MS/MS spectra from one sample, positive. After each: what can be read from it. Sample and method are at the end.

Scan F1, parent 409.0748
**s (above 30% of base peak)** 177.0547 [C10H9O3+] / 233.0258 [C6H10NaO8+] / 409.0739 [precursor]
**m (5-30%)** 145.0288 [C9H5O2+] / 159.0850 / 162.0213 / 178.0586 / 199.0377 / 262.1077 / 279.1396
**w (below 5%)** 84.0405 / 117.0322 / 129.0622 / 144.0123 / 149.0586 / 156.0827 / 157.0869 [C8H13O3+] / 161.9987 / 162.0529 / 163.0353 [C7H8NaO3+] / 176.1089 / 180.0574 / 200.0394 / 215.0213 / 259.1031 / 260.1181 / 391.1288 / 398.9163
Annotation: [M+Na]+ of C16H18O11; best candidate, uncertain: O-Feruloylgalactaric acid, COc1cc(C=CC(=O)OC(C(=O)O)C(O)C(O)C(O)C(=O)O)ccc1O. Likely class: Organooxygen compounds. (p = 0.50). RT = 1.7 min.
Ranked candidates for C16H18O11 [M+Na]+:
- O-Feruloylgalactaric acid, COc1cc(C=CC(=O)OC(C(=O)O)C(O)C(O)C(O)C(=O)O)ccc1O (0.50)
- not listed (0.50)

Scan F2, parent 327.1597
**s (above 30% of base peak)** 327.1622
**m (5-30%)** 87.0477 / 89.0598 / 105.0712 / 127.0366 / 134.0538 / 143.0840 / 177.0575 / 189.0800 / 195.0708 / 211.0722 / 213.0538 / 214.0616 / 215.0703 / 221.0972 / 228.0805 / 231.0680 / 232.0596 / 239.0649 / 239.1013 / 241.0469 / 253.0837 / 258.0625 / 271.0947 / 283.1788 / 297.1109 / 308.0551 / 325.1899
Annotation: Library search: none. No confident formula. Losses from the precursor: C4H8 to 271.0947. By mass alone: 89.0598 C4H9O2+. RT = 1.7 min

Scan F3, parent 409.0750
**s (above 30% of base peak)** 177.0547 [C10H9O3+] / 409.0741 [precursor]
**m (5-30%)** 116.0157 / 145.0294 [C9H5O2+] / 162.0204 / 178.0586 / 199.0362 [C10H8NaO3+] / 233.0289 [C8H9O8+] / 262.1079 / 279.1371
**w (below 5%)** 83.0881 / 84.0426 / 86.9864 / 115.0617 / 117.0326 [C8H5O+] / 144.0104 / 159.0875 / 162.0535 / 163.0240 / 176.1082 / 179.0620 / 215.0134 / 234.0275 / 259.1133 / 263.1010 / 285.0149 / 304.2110 / 407.1643
Annotation: [M+Na]+ of C16H18O11; best candidate, uncertain: O-Feruloylgalactaric acid, COc1cc(C=CC(=O)OC(C(=O)O)C(O)C(O)C(O)C(=O)O)ccc1O. Likely class: Organooxygen compounds. (p = 0.50). RT = 1.7 min.
Ranked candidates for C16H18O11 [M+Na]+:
- O-Feruloylgalactaric acid, COc1cc(C=CC(=O)OC(C(=O)O)C(O)C(O)C(O)C(=O)O)ccc1O (0.50)
- not listed (0.50)

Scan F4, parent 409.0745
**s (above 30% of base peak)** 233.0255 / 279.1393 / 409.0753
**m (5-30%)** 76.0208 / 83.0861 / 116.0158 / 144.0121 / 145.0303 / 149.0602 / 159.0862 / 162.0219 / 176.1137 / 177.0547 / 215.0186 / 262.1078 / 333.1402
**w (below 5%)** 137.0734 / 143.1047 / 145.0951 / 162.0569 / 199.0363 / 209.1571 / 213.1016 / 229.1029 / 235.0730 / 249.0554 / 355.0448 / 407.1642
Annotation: [M+Na]+ of C16H18O11; probably O-Feruloylgalactaric acid, COc1cc(C=CC(=O)OC(C(=O)O)C(O)C(O)C(O)C(=O)O)ccc1O or a near isomer. RT = 1.7 min

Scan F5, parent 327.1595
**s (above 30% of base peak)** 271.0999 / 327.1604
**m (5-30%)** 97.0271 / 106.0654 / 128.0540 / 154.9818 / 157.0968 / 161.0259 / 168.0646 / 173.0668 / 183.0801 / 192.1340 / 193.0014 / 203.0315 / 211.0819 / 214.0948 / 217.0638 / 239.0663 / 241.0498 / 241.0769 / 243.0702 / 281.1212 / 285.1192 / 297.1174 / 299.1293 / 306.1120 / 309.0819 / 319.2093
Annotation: Ion formula probably C20H23O4+. RT = 1.7 min

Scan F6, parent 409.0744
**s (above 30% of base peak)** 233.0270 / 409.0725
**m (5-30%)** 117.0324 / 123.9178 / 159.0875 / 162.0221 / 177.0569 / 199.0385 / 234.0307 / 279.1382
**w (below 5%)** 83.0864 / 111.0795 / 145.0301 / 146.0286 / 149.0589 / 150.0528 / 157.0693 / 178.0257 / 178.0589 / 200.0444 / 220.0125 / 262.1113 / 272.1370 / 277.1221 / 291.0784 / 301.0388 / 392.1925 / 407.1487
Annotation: Composition C16H18NaO11+; not identified further. This scan alone may not settle the call. RT = 1.7 min

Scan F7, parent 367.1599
**s (above 30% of base peak)** 101.0603 [C5H9O2+] / 119.0712 [C5H11O3+] / 245.1011 [C11H17O6+]
**m (5-30%)** 81.0708 [C6H9+] / 84.0540 / 93.0685 [C7H9+] / 97.0304 / 120.0694 / 123.1161 [C9H15+] / 127.0388 [C6H7O3+] / 128.0415 / 145.0480 [C6H9O4+] / 149.0244 [C8H5O3+] / 177.0583 / 185.0544 / 205.0720 [C8H13O6+] / 209.0827 / 227.0861 / 237.0349 / 249.0444 / 263.1123 [C11H19O7+] / 289.0503 / 307.0770 / 325.0022 / 347.2575 / 349.1219 / 365.1470 / 365.2885
Annotation: Ion formula probably C15H27O10+. (p = 0.84). RT = 1.7 min

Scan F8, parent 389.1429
**s (above 30% of base peak)** 177.0552 [C10H9O3+] / 303.1041 [C11H20NaO8+ (C4H6O2 lost)] / 389.1415
**m (5-30%)** 83.0490 [C5H7O+] / 85.0272 / 133.1014 [C10H13+] / 145.0293 [C9H5O2+] / 149.0569 [C7H10NaO2+] / 165.0669 / 189.0275 / 193.1248 / 194.1184 / 207.0619 [C9H12NaO4+] / 211.1313 / 212.1074 / 218.9915 / 243.0856 / 251.1066 / 263.0432 / 265.9971 / 287.1058 / 301.1254 / 327.1591 / 327.8793 / 343.1422 / 346.0266 / 373.1958 / 387.1347
Annotation: C15H26NaO10+; most likely C15H26O10 as [M+Na]+. No structure assigned. This scan alone may not settle the call. (p = 0.75). RT = 1.7 min

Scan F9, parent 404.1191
**s (above 30% of base peak)** 177.0547 [C10H9O3+]
**m (5-30%)** 81.0685 [C6H9+] / 145.0267 / 178.0591 / 179.0603
**w (below 5%)** 112.0737 / 117.0316 / 118.0638 / 127.0403 / 133.0554 / 149.0532 / 152.0566 / 158.0721 / 164.1216 / 174.0943 / 205.1019 / 205.1288 / 209.0019 / 218.9918 / 223.1351 / 224.1328 / 227.0672 / 239.0220 / 280.1006 / 301.1793 / 358.1002 / 359.1056 / 402.1304
Annotation: [M+NH4]+ of C16H18O11; probably O-Feruloylgalactaric acid, COc1cc(C=CC(=O)OC(C(=O)O)C(O)C(O)C(O)C(=O)O)ccc1O or a near isomer. This ion alone may not settle the call. (p = 0.84). RT = 1.7 min

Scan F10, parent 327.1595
**s (above 30% of base peak)** 239.0701 [C15H11O3+ (C5H12O lost)] / 271.0919 / 327.1591 [precursor]
**m (5-30%)** 81.0714 / 92.0513 / 123.0775 / 149.0592 [C9H9O2+] / 155.0849 [C12H11+] / 177.0169 [C9H5O4+] / 178.0633 / 181.0663 [C13H9O+] / 205.0487 [C11H9O4+] / 216.0708 / 217.0423 / 222.0677 / 224.0649 / 233.0749 / 241.0483 [C14H9O4+ (C6H14 lost)] / 255.0636 [C15H11O4+ (C5H12 lost)] / 257.0410 / 259.0978 [C15H15O4+ (C5H8 lost)] / 273.0873 / 283.0362 / 285.1103 [C17H17O4+ (C3H6 lost)] / 286.0779 / 297.1107 [C18H17O4+ (C2H6 lost)] / 309.1052 / 325.1296
Annotation: C20H23O4+; most likely C20H22O4 as [M+H]+. No structure assigned. (p = 0.81). RT = 1.7 min.
Ranked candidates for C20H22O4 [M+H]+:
- Dentatin, C=CC(C)(C)c1c2c(c(OC)c3ccc(=O)oc13)C=CC(C)(C)O2 (0.32)
- COc1cc(C=Cc2cc(O)c(CC=C(C)C)c(O)c2)ccc1O (0.08)
- C=CC(C)(C)c1c(OC)c2c(c3ccc(=O)oc13)OC(C)(C)C=C2 (0.08)
- not listed (0.52)

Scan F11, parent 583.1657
**s (above 30% of base peak)** 121.0286 [C7H5O2+] / 195.0289 [C9H7O5+] / 313.0722 [C17H13O6+] / 433.1154 / 451.1251 [C21H23O11+]
**m (5-30%)** 153.0235 / 165.0197 / 193.0282 / 205.0480 [C11H9O4+] / 219.0276 [C11H7O5+] / 235.0588 [C12H11O5+] / 249.0414 [C12H9O6+] / 273.0861 / 279.0550 [C6H15O12+] / 280.0570 / 289.0726 [C15H13O6+] / 291.0378 / 297.0619 [C13H13O8+] / 314.0740 / 331.0789 [C17H15O7+] / 332.0790 / 355.0812 [C19H15O7+] / 361.0796 / 415.1025 [C21H19O9+] / 416.1143 / 417.1180 [C21H21O9+] / 434.1178 / 452.1266
Annotation: C26H31O15+; most likely C26H30O15 as [M+H]+. No structure assigned. (p = 0.80). RT = 1.8 min

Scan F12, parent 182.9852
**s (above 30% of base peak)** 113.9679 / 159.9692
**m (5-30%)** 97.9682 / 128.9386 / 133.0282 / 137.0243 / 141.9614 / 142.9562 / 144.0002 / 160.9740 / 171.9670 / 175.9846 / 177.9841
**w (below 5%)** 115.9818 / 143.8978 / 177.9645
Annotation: Reads as inorganic or metal-containing ion. (p = 0.80). RT = 1.8 min

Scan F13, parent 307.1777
**s (above 30% of base peak)** 177.0542 [C10H9O3+] / 307.1757 [precursor]
**m (5-30%)** 81.0720 / 108.1421 / 114.0654 [C4H8N3O+] / 116.0598 / 117.0353 / 122.0757 / 127.0422 / 145.0241 / 146.0687 / 147.0444 [C9H7O2+] / 149.0595 [C9H9O2+] / 163.0636 / 178.0612 [C8H8N3O2+] / 186.0517 / 212.8251 / 216.0800 / 222.9511 / 236.9761 / 243.1207 / 258.9259 / 260.0961 / 263.0718 / 265.0775 / 267.0948 / 275.2656 / 305.1401
Annotation: [M+H]+ of C15H22N4O3; a weak lead is Feruloyl agmatine, COc1cc(C=CC(=O)NCCCCNC(=N)N)ccc1O or something close to it. (p = 0.58). RT = 1.8 min.
Ranked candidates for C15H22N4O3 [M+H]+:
- Feruloyl agmatine, COc1cc(C=CC(=O)NCCCCNC(=N)N)ccc1O (0.43)
- not listed (0.57)

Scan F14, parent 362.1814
**s (above 30% of base peak)** 123.1164 [C9H15+] / 159.1178 [C12H15+] / 167.0688 [C9H11O3+] / 205.1233 [C13H17O2+] / 223.1335 [C13H19O3+]
**m (5-30%)** 81.0700 [C6H9+] / 93.0644 / 97.0633 [C6H9O+] / 105.0704 [C8H9+] / 121.0663 / 121.1009 [C9H13+] / 125.0571 / 143.0861 [C11H11+] / 147.0796 [C10H11O+] / 149.0581 [C9H9O2+] / 154.0887 / 163.0784 / 163.1113 [C11H15O+] / 177.1253 / 187.1150 / 195.1344 / 205.0851 / 217.0332 [C8H9O7+] / 224.1393 / 241.1220 / 309.1371 / 344.1492 / 344.2424
Annotation: C16H28NO8+; most likely C16H24O8 as [M+NH4]+. No structure assigned. (p = 0.83). RT = 1.9 min

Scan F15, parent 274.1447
**s (above 30% of base peak)** 202.0854 [C12H12NO2+ (C4H8O lost)] / 226.0872 [C14H12NO2+ (C2H8O lost)] / 274.1451 [precursor]
**m (5-30%)** 144.0793 [C10H10N+] / 145.0651 [C10H9O+] / 172.0791 / 182.0583 / 203.0849 [C16H11+ (H9NO3 lost)] / 209.0841 / 218.0788 / 224.1072 [C15H14NO+ (CH6O2 lost)] / 226.1190 / 229.0865 [C14H13O3+ (C2H7N lost)] / 232.0931 / 234.9472 / 244.0588 / 256.1338 [C16H18NO2+ (H2O lost)] / 257.0545 / 259.0642
**w (below 5%)** 167.1052 [C10H15O2+] / 170.9960 / 172.0567 / 175.0368 / 191.1385 / 202.0387 / 212.9328 / 217.1110 / 228.1250
Annotation: Ion formula probably C16H20NO3+. (p = 0.83). RT = 1.9 min.
Ranked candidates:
- Edulinine, COc1c(CC(O)C(C)(C)O)c(=O)n(C)c2ccccc12 as [M+H-H2O]+ (0.20)
- C=C(C)C(O)Cc1c(OC)c2ccccc2n(C)c1=O as [M+H]+ (0.04)
- not listed (0.76)

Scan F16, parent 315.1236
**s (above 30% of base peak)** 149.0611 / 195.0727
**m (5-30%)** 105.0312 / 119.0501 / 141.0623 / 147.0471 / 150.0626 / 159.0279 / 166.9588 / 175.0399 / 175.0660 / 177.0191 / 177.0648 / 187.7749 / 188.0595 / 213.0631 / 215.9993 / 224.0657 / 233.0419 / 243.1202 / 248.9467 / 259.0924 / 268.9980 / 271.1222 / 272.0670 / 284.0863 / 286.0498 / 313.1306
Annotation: Ion formula probably C18H19O5+. RT = 1.9 min

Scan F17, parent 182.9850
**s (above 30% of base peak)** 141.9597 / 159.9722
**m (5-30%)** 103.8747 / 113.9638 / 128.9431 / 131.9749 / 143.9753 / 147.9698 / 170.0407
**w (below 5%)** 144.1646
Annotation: Reads as inorganic or metal-containing ion. (p = 0.80). RT = 1.9 min

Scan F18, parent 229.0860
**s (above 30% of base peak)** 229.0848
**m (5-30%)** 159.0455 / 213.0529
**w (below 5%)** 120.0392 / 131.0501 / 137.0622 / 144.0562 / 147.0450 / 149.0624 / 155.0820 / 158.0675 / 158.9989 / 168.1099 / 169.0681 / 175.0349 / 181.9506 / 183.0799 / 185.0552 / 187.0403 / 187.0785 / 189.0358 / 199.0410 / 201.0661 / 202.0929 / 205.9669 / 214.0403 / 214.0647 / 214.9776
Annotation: Composition C14H13O3+; not identified further. RT = 2.0 min

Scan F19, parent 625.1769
**s (above 30% of base peak)** 487.1278 [C17H27O16+] / 607.1698 [C28H31O15+ (H2O lost)] / 622.0285 / 625.1736 [precursor]
**m (5-30%)** 177.0539 [C10H9O3+] / 325.0745 [C11H17O11+] / 326.0783 / 337.0674 / 355.0781 [C19H15O7+] / 356.0805 / 367.0818 [C20H15O7+] / 379.0770 / 385.0936 [C20H17O8+] / 393.9774 / 409.0873 / 410.0963 / 422.0914 / 433.0990 [C17H21O13+] / 439.1010 / 451.1028 / 457.1085 [C23H21O10+] / 458.1073 / 469.1152 [C17H25O15+] / 505.1450 / 506.1342 / 571.1388 [C28H27O13+ (3 H2O lost)] / 608.1747 / 623.0284
Annotation: Composition C28H33O16+; not identified further. This scan alone may not settle the call. (p = 0.97). RT = 2.0 min

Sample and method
Sample origin: Citrus sinensis
Mass spectrometer: maXis 4G
Preparation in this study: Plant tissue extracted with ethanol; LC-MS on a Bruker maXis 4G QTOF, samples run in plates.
Sample metadata: health: Survivor; hlb disease rating: 1; strain: Hamlin; material: Leaf; genotype: rootstock: Swingle
Title: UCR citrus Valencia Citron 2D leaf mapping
